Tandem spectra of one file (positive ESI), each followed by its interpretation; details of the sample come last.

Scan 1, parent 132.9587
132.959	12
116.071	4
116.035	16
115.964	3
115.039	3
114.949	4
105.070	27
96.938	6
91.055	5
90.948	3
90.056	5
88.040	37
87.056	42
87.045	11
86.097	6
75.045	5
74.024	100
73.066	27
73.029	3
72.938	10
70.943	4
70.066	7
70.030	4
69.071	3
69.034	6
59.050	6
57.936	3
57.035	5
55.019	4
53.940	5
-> No confident formula. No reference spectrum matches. RT = 0.6 min

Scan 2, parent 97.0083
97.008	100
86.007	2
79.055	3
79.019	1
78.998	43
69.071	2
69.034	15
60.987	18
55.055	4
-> Mass differences fit H2O to 78.998, 2 H2O to 60.987. No confident formula. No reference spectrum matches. RT = 0.6 min

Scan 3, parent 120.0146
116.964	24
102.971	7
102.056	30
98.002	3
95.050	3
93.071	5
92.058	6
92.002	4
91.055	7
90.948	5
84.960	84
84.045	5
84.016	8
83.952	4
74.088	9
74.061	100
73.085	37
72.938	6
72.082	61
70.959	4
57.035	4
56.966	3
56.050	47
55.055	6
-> No confident formula. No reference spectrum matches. RT = 0.6 min

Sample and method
Source: Mus musculus
Instrument: Q-Exactive
Study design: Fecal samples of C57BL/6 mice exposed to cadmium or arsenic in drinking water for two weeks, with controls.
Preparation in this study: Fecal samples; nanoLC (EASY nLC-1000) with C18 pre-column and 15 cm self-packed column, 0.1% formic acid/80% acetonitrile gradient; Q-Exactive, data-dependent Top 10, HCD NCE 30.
Method: nanoLC Q-Exactive positive DDA
Time: 2 weeks exposure
Material: feces
Medium: drinking water
Strain: C57BL/6
Dataset: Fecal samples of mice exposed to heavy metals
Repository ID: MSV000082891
